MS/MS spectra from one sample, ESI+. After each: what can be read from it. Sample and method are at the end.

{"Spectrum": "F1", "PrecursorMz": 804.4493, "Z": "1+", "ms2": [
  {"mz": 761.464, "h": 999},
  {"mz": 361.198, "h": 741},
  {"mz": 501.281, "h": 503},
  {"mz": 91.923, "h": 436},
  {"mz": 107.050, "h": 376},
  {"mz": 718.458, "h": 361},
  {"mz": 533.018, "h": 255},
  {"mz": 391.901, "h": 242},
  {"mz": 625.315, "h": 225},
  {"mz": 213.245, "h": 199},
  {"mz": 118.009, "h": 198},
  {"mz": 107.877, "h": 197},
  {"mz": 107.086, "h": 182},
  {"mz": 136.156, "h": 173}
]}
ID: Fragments with one fitting formula: 107.086 C8H11+, 107.050 C7H7O+. Retention time: 14.4 min.

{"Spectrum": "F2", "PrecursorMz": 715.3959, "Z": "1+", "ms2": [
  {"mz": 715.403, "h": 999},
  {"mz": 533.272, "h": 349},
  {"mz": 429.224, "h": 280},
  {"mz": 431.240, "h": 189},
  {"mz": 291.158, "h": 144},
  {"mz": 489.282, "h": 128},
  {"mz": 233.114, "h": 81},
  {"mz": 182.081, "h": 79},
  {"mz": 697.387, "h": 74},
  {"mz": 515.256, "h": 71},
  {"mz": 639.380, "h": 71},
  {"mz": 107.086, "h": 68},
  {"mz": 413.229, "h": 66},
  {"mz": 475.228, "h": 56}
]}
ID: Mass differences fit H2O to 697.387. Fragments with one fitting formula: 107.086 C8H11+. Retention time: 14.5 min.

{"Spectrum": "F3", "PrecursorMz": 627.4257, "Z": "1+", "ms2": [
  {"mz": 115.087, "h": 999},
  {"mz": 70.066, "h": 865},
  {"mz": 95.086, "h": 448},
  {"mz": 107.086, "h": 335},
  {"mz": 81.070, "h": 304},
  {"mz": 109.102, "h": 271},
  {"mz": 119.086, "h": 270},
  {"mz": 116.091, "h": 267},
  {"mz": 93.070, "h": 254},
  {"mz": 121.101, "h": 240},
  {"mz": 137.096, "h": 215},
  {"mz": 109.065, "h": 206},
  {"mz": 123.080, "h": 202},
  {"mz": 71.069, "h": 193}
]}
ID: Fragments with one fitting formula: 137.096 C9H13O+, 123.080 C8H11O+, 121.101 C9H13+, 119.086 C9H11+, 115.087 C5H11N2O+, 109.102 C8H13+, 109.065 C7H9O+, 107.086 C8H11+, 95.086 C7H11+, 93.070 C7H9+, 81.070 C6H9+. Retention time: 14.5 min.

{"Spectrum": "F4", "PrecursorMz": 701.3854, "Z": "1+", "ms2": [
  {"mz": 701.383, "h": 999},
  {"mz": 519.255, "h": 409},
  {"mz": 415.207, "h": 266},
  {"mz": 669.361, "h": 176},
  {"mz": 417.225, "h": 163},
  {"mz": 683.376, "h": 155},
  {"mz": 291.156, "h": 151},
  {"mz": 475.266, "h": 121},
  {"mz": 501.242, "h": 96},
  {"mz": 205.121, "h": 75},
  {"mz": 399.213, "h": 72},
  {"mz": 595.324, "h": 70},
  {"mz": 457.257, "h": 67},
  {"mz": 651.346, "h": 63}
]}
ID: Mass differences fit H2O to 683.376, CH4O to 669.361. Retention time: 14.6 min.

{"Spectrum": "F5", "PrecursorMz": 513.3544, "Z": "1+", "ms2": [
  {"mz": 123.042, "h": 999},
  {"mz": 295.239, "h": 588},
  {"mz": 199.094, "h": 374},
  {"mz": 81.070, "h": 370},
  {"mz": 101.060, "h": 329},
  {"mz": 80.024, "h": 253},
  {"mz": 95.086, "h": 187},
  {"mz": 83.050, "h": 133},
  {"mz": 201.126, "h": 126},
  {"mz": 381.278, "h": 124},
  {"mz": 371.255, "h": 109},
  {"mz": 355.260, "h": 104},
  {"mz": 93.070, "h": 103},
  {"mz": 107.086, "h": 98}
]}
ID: Fragments with one fitting formula: 107.086 C8H11+, 101.060 C5H9O2+, 95.086 C7H11+, 93.070 C7H9+, 83.050 C5H7O+, 81.070 C6H9+. Formula candidates: C30H50NaO5+ (score 0.33, explains 70%). Retention time: 14.7 min.

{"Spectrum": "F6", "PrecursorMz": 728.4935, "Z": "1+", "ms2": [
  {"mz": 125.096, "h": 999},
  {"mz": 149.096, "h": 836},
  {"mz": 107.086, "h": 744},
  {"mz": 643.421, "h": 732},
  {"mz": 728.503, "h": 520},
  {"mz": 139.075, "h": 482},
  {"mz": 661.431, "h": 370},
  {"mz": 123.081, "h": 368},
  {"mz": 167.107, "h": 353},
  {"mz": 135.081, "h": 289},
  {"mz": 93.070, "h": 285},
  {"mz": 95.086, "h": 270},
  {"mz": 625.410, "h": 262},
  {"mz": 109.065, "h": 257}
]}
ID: Formula candidates: C39H70NO11+ (score 0.74, explains 92%). Assuming C39H70NO11+: peaks explained: 661.431 C38H61O9+, 643.421 C38H59O8+, 625.410 C38H57O7+, 167.107 C10H15O2+, 149.096 C10H13O+, 139.075 C8H11O2+, 135.081 C9H11O+, 125.096 C8H13O+, 123.081 C8H11O+, 109.065 C7H9O+, 107.086 C8H11+, 95.086 C7H11+, 93.070 C7H9+. Retention time: 15.0 min.

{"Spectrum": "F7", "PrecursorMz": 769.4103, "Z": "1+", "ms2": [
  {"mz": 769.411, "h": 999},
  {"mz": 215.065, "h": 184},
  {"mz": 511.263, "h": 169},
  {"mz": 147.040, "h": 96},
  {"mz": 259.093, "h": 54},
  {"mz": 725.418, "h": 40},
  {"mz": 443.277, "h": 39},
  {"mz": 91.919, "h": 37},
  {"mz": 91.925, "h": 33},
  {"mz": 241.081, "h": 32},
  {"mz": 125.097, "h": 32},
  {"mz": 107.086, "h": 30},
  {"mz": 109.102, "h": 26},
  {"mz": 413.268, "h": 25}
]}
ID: Fragments with one fitting formula: 125.097 C8H13O+, 109.102 C8H13+, 107.086 C8H11+. Retention time: 15.0 min.

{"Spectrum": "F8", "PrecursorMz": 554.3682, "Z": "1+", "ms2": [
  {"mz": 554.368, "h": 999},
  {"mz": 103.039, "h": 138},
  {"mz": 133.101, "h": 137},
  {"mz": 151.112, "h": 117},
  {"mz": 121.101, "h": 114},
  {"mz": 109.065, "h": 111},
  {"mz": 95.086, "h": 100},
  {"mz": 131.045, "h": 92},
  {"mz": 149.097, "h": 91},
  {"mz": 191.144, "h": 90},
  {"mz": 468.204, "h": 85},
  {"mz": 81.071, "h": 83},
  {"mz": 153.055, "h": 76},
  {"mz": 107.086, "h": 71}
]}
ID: Fragments with one fitting formula: 153.055 C8H9O3+, 151.112 C10H15O+, 149.097 C10H13O+, 133.101 C10H13+, 121.101 C9H13+, 109.065 C7H9O+, 103.039 C4H7O3+, 95.086 C7H11+. Retention time: 15.0 min.

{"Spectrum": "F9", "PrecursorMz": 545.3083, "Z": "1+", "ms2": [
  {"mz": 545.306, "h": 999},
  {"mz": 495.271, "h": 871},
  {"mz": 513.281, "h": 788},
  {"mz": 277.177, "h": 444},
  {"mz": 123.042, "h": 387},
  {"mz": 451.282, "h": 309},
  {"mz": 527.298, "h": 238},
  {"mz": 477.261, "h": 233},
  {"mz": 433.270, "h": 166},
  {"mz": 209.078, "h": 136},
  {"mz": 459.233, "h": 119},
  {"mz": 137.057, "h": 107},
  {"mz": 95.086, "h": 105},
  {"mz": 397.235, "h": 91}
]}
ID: Mass differences fit H2O to 527.298. Fragments with one fitting formula: 95.086 C7H11+. Retention time: 15.0 min.

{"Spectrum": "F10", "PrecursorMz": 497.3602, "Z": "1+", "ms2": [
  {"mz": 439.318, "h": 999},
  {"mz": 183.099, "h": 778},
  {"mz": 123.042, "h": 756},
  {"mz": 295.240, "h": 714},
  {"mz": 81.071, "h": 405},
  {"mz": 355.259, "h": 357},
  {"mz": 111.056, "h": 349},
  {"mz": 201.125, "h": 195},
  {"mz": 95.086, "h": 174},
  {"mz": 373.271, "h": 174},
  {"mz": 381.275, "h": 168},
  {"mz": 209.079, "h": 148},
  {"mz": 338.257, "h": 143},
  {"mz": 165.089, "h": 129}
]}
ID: Fragments with one fitting formula: 111.056 C5H7N2O+, 95.086 C7H11+. Formula candidates: C30H50NaO4+ (score 0.27, explains 65%). Retention time: 15.0 min.

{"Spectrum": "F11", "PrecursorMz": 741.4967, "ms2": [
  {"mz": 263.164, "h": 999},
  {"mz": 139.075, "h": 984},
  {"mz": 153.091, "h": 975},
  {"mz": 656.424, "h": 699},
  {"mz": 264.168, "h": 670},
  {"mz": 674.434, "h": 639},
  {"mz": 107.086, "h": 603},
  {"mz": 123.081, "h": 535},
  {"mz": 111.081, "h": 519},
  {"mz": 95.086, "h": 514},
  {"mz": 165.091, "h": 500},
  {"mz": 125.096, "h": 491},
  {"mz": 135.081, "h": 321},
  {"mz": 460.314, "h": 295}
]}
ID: Ion C40H70NO11+, likely [M+NH4]+ of C40H66O11; structure open. The selected precursor is its M+1 isotope peak. Estimated probability 0.82. Retention time: 15.3 min.

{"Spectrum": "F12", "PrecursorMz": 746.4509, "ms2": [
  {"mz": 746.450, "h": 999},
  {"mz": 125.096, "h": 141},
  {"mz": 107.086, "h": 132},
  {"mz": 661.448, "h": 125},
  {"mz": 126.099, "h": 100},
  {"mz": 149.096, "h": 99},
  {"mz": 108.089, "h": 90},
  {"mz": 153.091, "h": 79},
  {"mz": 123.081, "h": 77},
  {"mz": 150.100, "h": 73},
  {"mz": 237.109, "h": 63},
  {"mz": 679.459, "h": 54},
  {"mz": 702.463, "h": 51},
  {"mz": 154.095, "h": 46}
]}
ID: Mass differences fit CO2 to 702.463. Fragments with one fitting formula: 153.091 C9H13O2+, 149.096 C10H13O+, 125.096 C8H13O+, 123.081 C8H11O+, 107.086 C8H11+. Retention time: 15.3 min.

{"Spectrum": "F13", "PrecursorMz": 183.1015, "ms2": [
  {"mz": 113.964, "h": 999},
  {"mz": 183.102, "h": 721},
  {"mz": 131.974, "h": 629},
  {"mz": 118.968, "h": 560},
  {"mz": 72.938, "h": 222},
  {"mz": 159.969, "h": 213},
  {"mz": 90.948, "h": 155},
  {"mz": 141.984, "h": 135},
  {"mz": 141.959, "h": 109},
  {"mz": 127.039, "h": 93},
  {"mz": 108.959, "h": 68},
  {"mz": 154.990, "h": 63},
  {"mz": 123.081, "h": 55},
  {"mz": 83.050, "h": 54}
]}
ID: Ion C10H15O3+, likely [M+H]+ of C10H14O3; structure open. Much of the strong signal is not assigned to this ion. Retention time: 15.8 min.

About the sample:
Organism or sample type: Streptomyces scabies
MS platform: Q Exactive
Sample metadata: genotype: wild type; extract: methanol; medium: YMS
Title: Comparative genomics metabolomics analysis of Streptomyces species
